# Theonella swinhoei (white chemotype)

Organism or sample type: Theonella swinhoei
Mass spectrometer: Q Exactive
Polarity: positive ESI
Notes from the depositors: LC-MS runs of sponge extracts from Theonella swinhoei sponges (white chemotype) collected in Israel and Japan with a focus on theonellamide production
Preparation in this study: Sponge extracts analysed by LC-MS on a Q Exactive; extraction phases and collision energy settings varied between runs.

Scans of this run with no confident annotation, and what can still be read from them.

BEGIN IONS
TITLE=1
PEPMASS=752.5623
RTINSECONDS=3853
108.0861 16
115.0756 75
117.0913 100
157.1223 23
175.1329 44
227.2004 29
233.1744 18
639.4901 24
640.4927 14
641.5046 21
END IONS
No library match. Formula: undetermined. Fragments with one fitting formula: 117.0913 C6H13O2+, 115.0756 C6H11O2+.

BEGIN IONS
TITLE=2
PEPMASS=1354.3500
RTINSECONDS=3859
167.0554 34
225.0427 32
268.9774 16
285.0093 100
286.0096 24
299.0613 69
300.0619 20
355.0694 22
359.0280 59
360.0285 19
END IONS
Reads as siloxane background ion.

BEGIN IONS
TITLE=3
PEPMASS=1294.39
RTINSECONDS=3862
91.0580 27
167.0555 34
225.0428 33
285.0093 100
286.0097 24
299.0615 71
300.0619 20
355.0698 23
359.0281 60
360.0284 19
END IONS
Reads as siloxane background ion.

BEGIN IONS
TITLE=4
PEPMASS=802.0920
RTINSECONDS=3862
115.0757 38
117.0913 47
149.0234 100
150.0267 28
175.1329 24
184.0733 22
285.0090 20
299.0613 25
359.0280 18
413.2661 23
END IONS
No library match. Formula: undetermined. Fragments with one fitting formula: 117.0913 C6H13O2+, 115.0757 C6H11O2+.

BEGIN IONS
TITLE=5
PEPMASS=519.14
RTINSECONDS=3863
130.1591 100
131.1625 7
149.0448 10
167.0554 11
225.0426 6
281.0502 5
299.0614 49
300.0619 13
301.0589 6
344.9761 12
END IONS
Reads as siloxane background ion. This scan alone may not settle the call.

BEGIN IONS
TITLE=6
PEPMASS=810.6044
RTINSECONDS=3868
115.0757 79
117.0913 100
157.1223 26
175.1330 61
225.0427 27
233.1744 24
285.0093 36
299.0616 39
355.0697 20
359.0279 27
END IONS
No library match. Formula: undetermined. Fragments with one fitting formula: 117.0913 C6H13O2+, 115.0757 C6H11O2+.

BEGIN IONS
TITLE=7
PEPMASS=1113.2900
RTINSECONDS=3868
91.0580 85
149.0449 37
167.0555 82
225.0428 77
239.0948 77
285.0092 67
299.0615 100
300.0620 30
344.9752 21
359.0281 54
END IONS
Reads as siloxane background ion.

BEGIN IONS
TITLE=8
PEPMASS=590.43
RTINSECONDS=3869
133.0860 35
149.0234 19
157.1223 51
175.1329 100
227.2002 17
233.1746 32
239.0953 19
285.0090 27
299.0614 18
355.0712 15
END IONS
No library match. Formula: undetermined.

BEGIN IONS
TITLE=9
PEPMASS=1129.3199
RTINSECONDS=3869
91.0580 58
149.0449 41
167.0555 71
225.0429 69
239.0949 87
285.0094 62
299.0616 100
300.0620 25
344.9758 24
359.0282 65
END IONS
Reads as siloxane background ion.

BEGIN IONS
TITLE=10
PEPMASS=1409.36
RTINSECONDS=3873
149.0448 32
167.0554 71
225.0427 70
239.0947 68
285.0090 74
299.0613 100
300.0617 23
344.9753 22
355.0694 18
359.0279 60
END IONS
Reads as siloxane background ion.

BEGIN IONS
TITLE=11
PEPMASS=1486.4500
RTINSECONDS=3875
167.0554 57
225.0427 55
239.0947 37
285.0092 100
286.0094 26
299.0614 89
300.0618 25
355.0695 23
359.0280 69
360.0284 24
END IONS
Reads as siloxane background ion.

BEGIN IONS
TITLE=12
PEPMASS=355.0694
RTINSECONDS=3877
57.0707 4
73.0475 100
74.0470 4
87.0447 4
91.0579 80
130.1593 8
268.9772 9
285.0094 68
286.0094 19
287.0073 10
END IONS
Reads as siloxane background ion.

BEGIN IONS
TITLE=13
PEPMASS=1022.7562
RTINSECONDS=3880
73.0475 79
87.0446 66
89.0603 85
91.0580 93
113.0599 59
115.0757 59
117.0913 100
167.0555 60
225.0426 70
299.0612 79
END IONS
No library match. Formula: undetermined. Fragments with one fitting formula: 117.0913 C6H13O2+, 115.0757 C6H11O2+, 113.0599 C6H9O2+, 89.0603 C4H9O2+, 87.0446 C4H7O2+.

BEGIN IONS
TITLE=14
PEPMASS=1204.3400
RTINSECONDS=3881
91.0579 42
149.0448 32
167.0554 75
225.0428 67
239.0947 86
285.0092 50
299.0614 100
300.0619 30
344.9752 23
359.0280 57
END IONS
Reads as siloxane background ion.

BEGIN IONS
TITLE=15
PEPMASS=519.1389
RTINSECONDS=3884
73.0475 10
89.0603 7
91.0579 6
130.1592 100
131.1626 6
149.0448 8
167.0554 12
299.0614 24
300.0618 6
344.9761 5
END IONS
Reads as siloxane background ion. This scan alone may not settle the call.

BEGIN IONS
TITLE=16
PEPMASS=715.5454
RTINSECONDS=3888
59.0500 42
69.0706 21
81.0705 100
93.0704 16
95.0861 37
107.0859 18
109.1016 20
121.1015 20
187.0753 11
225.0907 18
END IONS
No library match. Formula: undetermined. Fragments with one fitting formula: 121.1015 C9H13+, 109.1016 C8H13+, 107.0859 C8H11+, 95.0861 C7H11+, 93.0704 C7H9+, 81.0705 C6H9+, 69.0706 C5H9+, 59.0500 C3H7O+.

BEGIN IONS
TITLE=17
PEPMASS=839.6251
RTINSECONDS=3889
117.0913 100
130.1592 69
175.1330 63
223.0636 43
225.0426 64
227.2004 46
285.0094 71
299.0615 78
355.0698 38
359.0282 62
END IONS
Reads as siloxane background ion.

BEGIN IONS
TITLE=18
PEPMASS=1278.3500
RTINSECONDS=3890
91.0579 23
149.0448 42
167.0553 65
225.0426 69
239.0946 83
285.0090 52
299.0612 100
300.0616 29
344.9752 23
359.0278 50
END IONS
Reads as siloxane background ion.

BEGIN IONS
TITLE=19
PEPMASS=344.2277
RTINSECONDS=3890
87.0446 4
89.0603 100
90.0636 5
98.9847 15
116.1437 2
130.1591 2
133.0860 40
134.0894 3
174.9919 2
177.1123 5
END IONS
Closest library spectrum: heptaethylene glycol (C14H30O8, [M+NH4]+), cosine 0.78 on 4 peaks; too weak to name it. Formula: undetermined. Fragments with one fitting formula: 89.0603 C4H9O2+.

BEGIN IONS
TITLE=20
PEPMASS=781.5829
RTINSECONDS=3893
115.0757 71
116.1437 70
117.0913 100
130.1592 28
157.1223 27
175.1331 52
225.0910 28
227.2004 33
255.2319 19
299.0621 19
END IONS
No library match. Formula: undetermined. Fragments with one fitting formula: 130.1592 C8H20N+, 117.0913 C6H13O2+, 116.1437 C7H18N+, 115.0757 C6H11O2+.

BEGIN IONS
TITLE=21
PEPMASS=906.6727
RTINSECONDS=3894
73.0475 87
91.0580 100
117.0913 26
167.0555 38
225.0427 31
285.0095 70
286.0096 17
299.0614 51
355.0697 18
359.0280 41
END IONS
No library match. Formula: undetermined. Fragments with one fitting formula: 117.0913 C6H13O2+.

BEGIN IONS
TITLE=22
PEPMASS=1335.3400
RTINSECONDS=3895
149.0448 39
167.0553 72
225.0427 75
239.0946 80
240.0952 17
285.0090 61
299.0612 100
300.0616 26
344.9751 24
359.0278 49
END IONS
Reads as siloxane background ion.

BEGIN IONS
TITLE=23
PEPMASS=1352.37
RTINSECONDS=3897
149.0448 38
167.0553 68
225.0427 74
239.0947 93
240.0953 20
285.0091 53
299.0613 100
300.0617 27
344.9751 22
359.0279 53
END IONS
Reads as siloxane background ion.

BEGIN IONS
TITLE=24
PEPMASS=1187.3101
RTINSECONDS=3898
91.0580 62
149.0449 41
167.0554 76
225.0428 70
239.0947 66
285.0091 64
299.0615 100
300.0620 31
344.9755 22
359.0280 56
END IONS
Reads as siloxane background ion.

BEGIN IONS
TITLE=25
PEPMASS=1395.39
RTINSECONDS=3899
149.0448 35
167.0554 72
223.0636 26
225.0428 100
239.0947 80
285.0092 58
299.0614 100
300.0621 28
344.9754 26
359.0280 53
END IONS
Reads as siloxane background ion.

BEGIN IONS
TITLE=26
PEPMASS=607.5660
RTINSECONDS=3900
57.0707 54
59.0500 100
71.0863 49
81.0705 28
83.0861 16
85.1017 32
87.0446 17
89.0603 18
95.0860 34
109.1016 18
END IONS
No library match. Formula: undetermined. Fragments with one fitting formula: 109.1016 C8H13+, 95.0860 C7H11+, 89.0603 C4H9O2+, 87.0446 C4H7O2+, 85.1017 C6H13+, 83.0861 C6H11+, 81.0705 C6H9+, 71.0863 C5H11+, 59.0500 C3H7O+, 57.0707 C4H9+.

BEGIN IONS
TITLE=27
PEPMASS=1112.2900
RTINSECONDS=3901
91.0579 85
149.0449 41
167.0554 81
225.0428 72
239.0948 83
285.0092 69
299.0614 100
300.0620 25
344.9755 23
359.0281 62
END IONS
Reads as siloxane background ion.

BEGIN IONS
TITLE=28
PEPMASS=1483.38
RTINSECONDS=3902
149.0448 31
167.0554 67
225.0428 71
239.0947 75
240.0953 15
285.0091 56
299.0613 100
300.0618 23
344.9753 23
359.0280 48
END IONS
Reads as siloxane background ion.

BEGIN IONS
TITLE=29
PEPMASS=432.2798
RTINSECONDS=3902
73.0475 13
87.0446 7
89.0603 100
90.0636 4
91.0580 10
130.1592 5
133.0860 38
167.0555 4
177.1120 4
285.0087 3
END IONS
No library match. Formula: undetermined. Fragments with one fitting formula: 130.1592 C8H20N+, 89.0603 C4H9O2+, 87.0446 C4H7O2+.

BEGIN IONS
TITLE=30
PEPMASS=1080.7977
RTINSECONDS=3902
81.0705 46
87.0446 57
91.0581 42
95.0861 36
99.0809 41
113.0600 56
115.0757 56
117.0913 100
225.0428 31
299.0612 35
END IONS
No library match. Formula: undetermined. Fragments with one fitting formula: 117.0913 C6H13O2+, 115.0757 C6H11O2+, 113.0600 C6H9O2+, 99.0809 C6H11O+, 95.0861 C7H11+, 87.0446 C4H7O2+, 81.0705 C6H9+.

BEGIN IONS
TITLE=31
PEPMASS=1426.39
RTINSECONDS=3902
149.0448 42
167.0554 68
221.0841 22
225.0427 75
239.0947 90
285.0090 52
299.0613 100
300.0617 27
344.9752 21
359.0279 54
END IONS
Reads as siloxane background ion.

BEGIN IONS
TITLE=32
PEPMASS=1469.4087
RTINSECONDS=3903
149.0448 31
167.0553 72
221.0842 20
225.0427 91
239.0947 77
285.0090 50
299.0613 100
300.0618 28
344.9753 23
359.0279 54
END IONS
Reads as siloxane background ion.

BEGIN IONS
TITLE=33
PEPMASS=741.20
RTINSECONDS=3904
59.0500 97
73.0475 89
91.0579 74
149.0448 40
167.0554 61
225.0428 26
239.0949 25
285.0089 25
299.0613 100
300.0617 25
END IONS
Reads as siloxane background ion.

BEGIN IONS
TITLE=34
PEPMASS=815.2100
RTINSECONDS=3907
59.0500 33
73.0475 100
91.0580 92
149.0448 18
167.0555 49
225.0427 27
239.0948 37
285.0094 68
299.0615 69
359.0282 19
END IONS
Reads as siloxane background ion.
